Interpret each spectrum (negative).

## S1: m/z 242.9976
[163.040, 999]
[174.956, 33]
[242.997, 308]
Likely formula C9H8O6S ([M-H]-, ion C9H7O6S-). CE 20.
Peak formulas, by exact mass: 163.040 C9H7O3- (SO3 lost) | 242.997 C9H7O6S- (precursor)
Chance of each structure for C9H8O6S [M-H]-: 0.10 4-Hydroxycinnamic acid sulfate, O=C(O)C=Cc1ccc(OS(=O)(=O)O)cc1 | 0.90 other

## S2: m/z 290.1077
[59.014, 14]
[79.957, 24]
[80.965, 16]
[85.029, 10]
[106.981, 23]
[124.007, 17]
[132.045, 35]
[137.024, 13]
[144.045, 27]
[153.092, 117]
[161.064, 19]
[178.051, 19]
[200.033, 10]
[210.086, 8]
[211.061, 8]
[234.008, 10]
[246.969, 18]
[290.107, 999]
Neutral losses: C5H7NO3 to 161.064. Candidate ion formulas, none certain: C12H20NO5S- (score 0.54, explains 84%). If right, neutral C12H21NO5S, [M-H]-. Under C12H20NO5S-: peaks explained: 211.061 C10H11O5-, 178.051 C9H8NO3-, 161.064 C7H13O2S-, 153.092 C9H13O2-, 144.045 C9H6NO-, 137.024 C7H5O3-, 132.045 C8H6NO-, 124.007 C2H6NO3S-, 106.981 C2H3O3S-, 85.029 C4H5O2-, 80.965 HO3S-, 59.014 C2H3O2-. CE 30.

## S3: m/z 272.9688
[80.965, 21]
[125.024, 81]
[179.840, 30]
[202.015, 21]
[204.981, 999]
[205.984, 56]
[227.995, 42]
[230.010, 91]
Likely inorganic or metal-containing ion. CE 20.

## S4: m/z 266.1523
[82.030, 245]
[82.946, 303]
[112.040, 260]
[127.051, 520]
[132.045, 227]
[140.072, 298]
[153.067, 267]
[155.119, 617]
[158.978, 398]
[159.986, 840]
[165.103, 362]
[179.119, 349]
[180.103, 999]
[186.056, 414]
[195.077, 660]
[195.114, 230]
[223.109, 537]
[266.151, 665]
Small ions: 112.040 C5H6NO2-, 82.030 C4H4NO-. CE 30.

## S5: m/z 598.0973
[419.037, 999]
Candidate ion formulas, none certain: C24H25NO15P- (score 0.14, explains 100%). CE 20.

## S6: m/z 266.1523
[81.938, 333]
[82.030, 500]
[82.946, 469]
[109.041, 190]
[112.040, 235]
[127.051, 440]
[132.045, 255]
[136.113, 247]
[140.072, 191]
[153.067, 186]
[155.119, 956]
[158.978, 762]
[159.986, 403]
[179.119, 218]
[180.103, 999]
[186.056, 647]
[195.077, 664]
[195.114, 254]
Small ions: 136.113 C9H14N-, 112.040 C5H6NO2-, 109.041 C5H5N2O-, 82.030 C4H4NO-. CE 40.

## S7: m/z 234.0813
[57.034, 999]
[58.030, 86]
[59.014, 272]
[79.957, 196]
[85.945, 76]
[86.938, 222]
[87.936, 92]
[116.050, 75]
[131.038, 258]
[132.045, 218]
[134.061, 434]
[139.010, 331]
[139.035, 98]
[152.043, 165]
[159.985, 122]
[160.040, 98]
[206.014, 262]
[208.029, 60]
Tentative composition C9H16NO4S-. CE 40.
Peak formulas, by exact mass: 57.034 C3H5O- | 58.030 C2H4NO- | 59.014 C2H3O2- | 116.050 C8H6N- | 131.038 C8H5NO-• | 132.045 C8H6NO- | 134.061 C8H8NO- | 139.010 C6H5NOS-•

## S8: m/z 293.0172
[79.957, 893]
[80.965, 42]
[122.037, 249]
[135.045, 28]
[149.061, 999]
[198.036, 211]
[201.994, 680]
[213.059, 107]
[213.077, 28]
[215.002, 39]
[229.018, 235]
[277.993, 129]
Neutral losses: SO3 to 213.059. Candidate ion formulas, none certain: C10H13O6S2- (score 0.58, explains 98%). If right, neutral C10H14O6S2, [M-H]-. Under C10H13O6S2-: main product ions: 229.018 C9H9O5S-, 213.059 C10H13O3S-, 149.061 C9H9O2-, 80.965 HO3S-. CE 40.

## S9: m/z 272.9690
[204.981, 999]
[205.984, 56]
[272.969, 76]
Likely inorganic or metal-containing ion. CE 10.

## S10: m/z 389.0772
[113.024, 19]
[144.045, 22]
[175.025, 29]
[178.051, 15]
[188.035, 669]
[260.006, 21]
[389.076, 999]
Candidate ion formulas, none certain: C14H18N2O9P- (score 0.24, explains 91%). CE 10.

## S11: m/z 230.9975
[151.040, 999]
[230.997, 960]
Likely formula C8H8O6S ([M-H]-, ion C8H7O6S-). CE 15.
Peak formulas, by exact mass: 151.040 C8H7O3- (SO3 lost) | 230.997 C8H7O6S- (precursor)

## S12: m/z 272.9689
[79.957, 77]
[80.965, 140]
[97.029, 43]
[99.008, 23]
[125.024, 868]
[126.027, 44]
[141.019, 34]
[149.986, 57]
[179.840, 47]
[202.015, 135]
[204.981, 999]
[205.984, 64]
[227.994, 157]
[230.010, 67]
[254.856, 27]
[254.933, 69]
Likely inorganic or metal-containing ion. This scan alone may not settle the call. CE 30.

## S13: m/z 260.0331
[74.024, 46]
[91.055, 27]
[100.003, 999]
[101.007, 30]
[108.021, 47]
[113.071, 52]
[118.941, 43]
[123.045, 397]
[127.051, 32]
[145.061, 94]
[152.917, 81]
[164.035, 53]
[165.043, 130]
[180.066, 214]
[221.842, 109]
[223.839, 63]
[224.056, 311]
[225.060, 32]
Likely formula C10H11NO5 ([M+Cl]-, ion C10H11ClNO5-). Class: Carboxylic acids and derivatives. CE 30.
Peak formulas, by exact mass: 74.024 C2H4NO2- | 100.003 C3H2NO3- | 108.021 C3H7ClNO- | 123.045 C7H7O2- | 164.035 C8H6NO3- (C2H5ClO2 lost) | 165.043 C8H7NO3-• | 180.066 C9H10NO3- (CHClO2 lost) | 224.056 C10H10NO5- (HCl lost)
Chance of each structure for C10H11NO5 [M+Cl]-: 0.17 3-Methoxy-4-hydroxyhippuric acid, COc1cc(C(=O)NCC(=O)O)ccc1O | 0.83 other

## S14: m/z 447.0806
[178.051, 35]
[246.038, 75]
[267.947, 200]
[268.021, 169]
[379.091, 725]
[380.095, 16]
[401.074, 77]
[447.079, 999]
Neutral losses: CH2O2 to 401.074. Candidate ion formulas, none certain: C19H19N4O5S2- (score 0.14, explains 100%). CE 10.

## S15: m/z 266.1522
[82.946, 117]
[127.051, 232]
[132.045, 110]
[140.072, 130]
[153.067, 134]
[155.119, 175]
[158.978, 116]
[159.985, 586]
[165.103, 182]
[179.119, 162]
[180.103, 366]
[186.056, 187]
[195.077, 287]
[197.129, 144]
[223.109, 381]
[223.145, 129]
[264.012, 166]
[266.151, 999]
Neutral losses: HNCO to 223.145. CE 25.

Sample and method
Species named by the depositors: Homo sapiens
Dataset: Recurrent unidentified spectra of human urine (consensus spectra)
